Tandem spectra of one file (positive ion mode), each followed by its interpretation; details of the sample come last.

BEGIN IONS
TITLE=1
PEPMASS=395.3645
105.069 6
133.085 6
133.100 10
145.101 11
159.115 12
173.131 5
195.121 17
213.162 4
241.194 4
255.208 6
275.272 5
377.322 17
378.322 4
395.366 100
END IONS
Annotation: Ion formula probably C29H47+. This scan alone may not settle the call. Observed at 7.0 min.
Structure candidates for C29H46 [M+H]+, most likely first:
- 6% CCC(C=CC(C)C1CCC2C3CC=C4C=CCCC4(C)C3CCC12C)C(C)C
- 6% CCC(C=CC(C)C1CCC2C3CC=C4CC=CCC4(C)C3CCC12C)C(C)C
- 4% C=CC(C=CC(C)C1CCC2C3CC=C4CCCCC4(C)C3CCC12C)C(C)C
- 4% CC=C(CCC(C)C1CCC2C3CC=C4C=CCCC4(C)C3CCC12C)C(C)C
- 80% none of these
Peaks:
- 105.069 = C8H9+
- 133.100 = C10H13+
- 145.101 = C11H13+
- 159.115 = C12H15+
- 173.131 = C13H17+
- 213.162 = C16H21+ loss of C13H26
- 241.194 = C18H25+ loss of C11H22
- 255.208 = C19H27+ loss of C10H20
- 275.272 = C20H35+ loss of C9H12
- 395.366 = precursor

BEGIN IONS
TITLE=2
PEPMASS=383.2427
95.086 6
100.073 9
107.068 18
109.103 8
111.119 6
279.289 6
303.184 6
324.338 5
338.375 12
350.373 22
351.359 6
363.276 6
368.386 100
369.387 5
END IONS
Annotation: Ion formula probably C18H39O6S+. This scan alone may not settle the call. Much of the strong signal is not assigned to this ion. Observed at 7.1 min.

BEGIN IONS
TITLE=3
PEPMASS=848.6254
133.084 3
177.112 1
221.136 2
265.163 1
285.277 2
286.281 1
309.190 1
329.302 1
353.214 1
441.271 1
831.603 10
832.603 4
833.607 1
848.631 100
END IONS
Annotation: Ion formula C42H90NO15+; adduct and structure open. Likely class: Organooxygen compounds. This scan alone may not settle the call. Observed at 7.2 min.
Peaks:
- 133.084 = C6H13O3+
- 177.112 = C8H17O4+
- 221.136 = C10H21O5+
- 265.163 = C12H25O6+
- 285.277 = C18H37O2+
- 309.190 = C14H29O7+
- 329.302 = C20H41O3+
- 353.214 = C16H33O8+
- 831.603 = C42H87O15+ loss of NH3
- 832.603 = C41H86NO15+ loss of CH4
- 848.631 = precursor

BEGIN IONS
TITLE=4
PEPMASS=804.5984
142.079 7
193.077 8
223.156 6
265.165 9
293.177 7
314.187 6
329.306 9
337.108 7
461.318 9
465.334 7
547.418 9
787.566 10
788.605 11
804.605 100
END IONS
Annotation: Ion formula C40H86NO14+; adduct and structure open. This scan alone may not settle the call. Observed at 7.2 min.
Peaks:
- 265.165 = C12H25O6+
- 314.187 = C23H24N+
- 787.566 = C40H83O14+ loss of NH3
- 804.605 = precursor

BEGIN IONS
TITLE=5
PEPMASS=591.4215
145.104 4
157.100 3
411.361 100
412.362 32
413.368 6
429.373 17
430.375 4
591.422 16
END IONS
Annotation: Tentatively CCC(CCC(C)C1CCC2C3C(=O)C=C4CC(OC5OC(CO)C(O)C(O)C5O)CCC4(C)C3CCC12C)C(C)C or a related isomer (C35H58O7, [M+H]+). Likely class: Steroids and steroid derivatives. Observed at 7.2 min.
Structure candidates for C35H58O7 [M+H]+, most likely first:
- 59% CCC(CCC(C)C1CCC2C3C(=O)C=C4CC(OC5OC(CO)C(O)C(O)C5O)CCC4(C)C3CCC12C)C(C)C
- 41% none of these
Peaks:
- 411.361 = C29H47O+ loss of C6H12O6
- 429.373 = C29H49O2+ loss of C6H10O5
- 591.422 = precursor

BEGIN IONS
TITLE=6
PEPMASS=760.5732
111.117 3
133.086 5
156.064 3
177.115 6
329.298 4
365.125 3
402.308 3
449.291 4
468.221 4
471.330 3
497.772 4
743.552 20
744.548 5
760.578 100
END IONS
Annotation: Ion formula probably C38H82NO13+. This scan alone may not settle the call. Observed at 7.2 min.

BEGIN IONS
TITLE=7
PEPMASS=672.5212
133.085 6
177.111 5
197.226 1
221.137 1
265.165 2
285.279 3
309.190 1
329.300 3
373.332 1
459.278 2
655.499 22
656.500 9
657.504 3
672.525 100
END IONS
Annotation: Ion C34H74NO11+, likely [M+NH4]+ of C34H70O11; structure open. Likely class: Organooxygen compounds. Observed at 7.3 min.
Structure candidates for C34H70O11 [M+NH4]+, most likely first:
- 45% CCCCCCCCCCCCCCOCCOCCOCCOCCOCCOCCOCCOCCOCCOCCO
- 55% none of these
Peaks:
- 133.085 = C6H13O3+
- 177.111 = C8H17O4+
- 197.226 = C14H29+
- 221.137 = C10H21O5+
- 265.165 = C12H25O6+
- 285.279 = C18H37O2+
- 309.190 = C14H29O7+
- 329.300 = C20H41O3+
- 459.278 = C20H43O11+
- 655.499 = C34H71O11+ loss of NH3
- 672.525 = precursor

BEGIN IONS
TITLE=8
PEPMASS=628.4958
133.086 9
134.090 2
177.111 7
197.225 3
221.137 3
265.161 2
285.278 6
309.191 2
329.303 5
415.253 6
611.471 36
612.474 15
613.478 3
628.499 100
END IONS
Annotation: Tentatively CCCCCCCCCCCCCCOCCOCCOCCOCCOCCOCCOCCOCCOCCO or a related isomer (C32H66O10, [M+NH4]+). Likely class: Organooxygen compounds. Observed at 7.3 min.
Structure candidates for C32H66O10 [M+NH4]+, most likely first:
- 51% CCCCCCCCCCCCCCOCCOCCOCCOCCOCCOCCOCCOCCOCCO
- 49% none of these
Peaks:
- 133.086 = C6H13O3+
- 177.111 = C8H17O4+
- 197.225 = C14H29+
- 221.137 = C10H21O5+
- 265.161 = C12H25O6+
- 285.278 = C18H37O2+
- 309.191 = C14H29O7+
- 329.303 = C20H41O3+
- 415.253 = C18H39O10+
- 611.471 = C32H67O10+ loss of NH3
- 628.499 = precursor

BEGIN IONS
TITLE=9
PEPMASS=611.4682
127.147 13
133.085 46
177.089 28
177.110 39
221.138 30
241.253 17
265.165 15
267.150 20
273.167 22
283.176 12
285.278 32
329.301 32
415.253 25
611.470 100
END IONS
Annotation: Ion C32H67O10+, likely [M+H]+ of C32H66O10; structure open. Observed at 7.3 min.
Structure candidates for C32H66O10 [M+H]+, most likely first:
- 38% CCCCCCCCCCCCCCOCCOCCOCCOCCOCCOCCOCCOCCOCCO
- 6% CC(C)(C)OCCCCCCCCCCCCOCCOCCOCCOCCOCCOCCOCCOCCO
- 5% CCCCCCCCCCCCOCCCCOCCOCCOCCOCCOCCOCCOCCOCCO
- 4% CCCCCCCCCCCCOCCC(C)OCCOCCOCCOCCOCCOCCOCCOCCO
- 47% none of these
Peaks:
- 127.147 = C9H19+
- 133.085 = C6H13O3+
- 177.089 = C11H13O2+
- 177.110 = C8H17O4+
- 221.138 = C10H21O5+
- 241.253 = C16H33O+
- 265.165 = C12H25O6+
- 273.167 = C14H25O5+
- 283.176 = C12H27O7+
- 285.278 = C18H37O2+
- 329.301 = C20H41O3+
- 415.253 = C18H39O10+ loss of C14H28
- 611.470 = precursor

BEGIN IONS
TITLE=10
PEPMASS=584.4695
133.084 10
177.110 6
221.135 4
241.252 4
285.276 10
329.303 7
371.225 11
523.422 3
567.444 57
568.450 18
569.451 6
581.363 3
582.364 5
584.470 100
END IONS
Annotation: Tentatively CCCCCCCCCCCCCCOCCOCCOCCOCCOCCOCCOCCOCCO or a related isomer (C30H62O9, [M+NH4]+). Likely class: Organooxygen compounds. Observed at 7.3 min.
Structure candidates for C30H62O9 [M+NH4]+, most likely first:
- 50% CCCCCCCCCCCCCCOCCOCCOCCOCCOCCOCCOCCOCCO
- 50% none of these
Peaks:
- 133.084 = C6H13O3+
- 177.110 = C8H17O4+
- 221.135 = C10H21O5+
- 241.252 = C16H33O+
- 285.276 = C18H37O2+
- 371.225 = C16H35O9+
- 523.422 = C28H59O8+ loss of C2H7NO
- 567.444 = C30H63O9+ loss of NH3

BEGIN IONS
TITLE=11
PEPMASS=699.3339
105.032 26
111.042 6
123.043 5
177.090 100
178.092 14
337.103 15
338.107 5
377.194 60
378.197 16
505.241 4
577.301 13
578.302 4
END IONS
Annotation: Ion formula probably C38H51O12+. Another ion of the same compound would help confirm this. Observed at 7.3 min.
Peaks:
- 105.032 = C7H5O+
- 111.042 = C6H7O2+
- 123.043 = C7H7O2+
- 177.090 = C11H13O2+
- 377.194 = C21H29O6+
- 577.301 = C31H45O10+ loss of C7H6O2

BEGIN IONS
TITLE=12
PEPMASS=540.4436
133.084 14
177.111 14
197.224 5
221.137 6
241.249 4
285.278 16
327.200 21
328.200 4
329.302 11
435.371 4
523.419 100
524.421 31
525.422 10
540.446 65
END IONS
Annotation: Tentatively CCCCCCCCCCCCCCOCCOCCOCCOCCOCCOCCOCCO or a related isomer (C28H58O8, [M+NH4]+). Observed at 7.3 min.
Structure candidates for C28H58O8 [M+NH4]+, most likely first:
- 65% CCCCCCCCCCCCCCOCCOCCOCCOCCOCCOCCOCCO
- 35% none of these
Peaks:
- 197.224 = C14H29+
- 285.278 = C18H37O2+
- 327.200 = C14H31O8+
- 523.419 = C28H59O8+ loss of NH3
- 540.446 = precursor

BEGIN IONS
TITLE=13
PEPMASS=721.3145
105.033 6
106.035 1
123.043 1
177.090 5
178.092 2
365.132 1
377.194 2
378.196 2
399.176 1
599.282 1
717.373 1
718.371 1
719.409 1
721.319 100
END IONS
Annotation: Ion C38H50NaO12+, likely [M+Na]+ of C38H50O12; structure open. This scan alone may not settle the call. Observed at 7.3 min.
Peaks:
- 105.033 = C7H5O+
- 123.043 = C7H7O2+
- 177.090 = C11H13O2+
- 721.319 = precursor

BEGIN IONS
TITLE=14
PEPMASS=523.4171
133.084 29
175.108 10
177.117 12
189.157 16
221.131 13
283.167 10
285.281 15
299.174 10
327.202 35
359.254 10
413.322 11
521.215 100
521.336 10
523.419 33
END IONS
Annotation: Ion formula C28H59O8+; adduct and structure open. This scan alone may not settle the call. Observed at 7.3 min.

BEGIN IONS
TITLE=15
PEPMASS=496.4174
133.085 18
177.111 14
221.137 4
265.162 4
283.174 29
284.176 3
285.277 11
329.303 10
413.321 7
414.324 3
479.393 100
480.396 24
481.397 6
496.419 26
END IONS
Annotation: Tentatively 3,6,9,12,15,18-Hexaoxadotriacontan-1-ol, CCCCCCCCCCCCCCOCCOCCOCCOCCOCCOCCO or a related isomer (C26H54O7, [M+NH4]+). Observed at 7.3 min.
Structure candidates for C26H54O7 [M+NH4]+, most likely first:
- 52% 3,6,9,12,15,18-Hexaoxadotriacontan-1-ol, CCCCCCCCCCCCCCOCCOCCOCCOCCOCCOCCO
- 48% none of these
Peaks:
- 265.162 = C12H25O6+
- 283.174 = C12H27O7+
- 479.393 = C26H55O7+ loss of NH3
- 496.419 = precursor

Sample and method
Organism or sample type: Homo sapiens
MS platform: maXis
This injection: material: skin swab
Study: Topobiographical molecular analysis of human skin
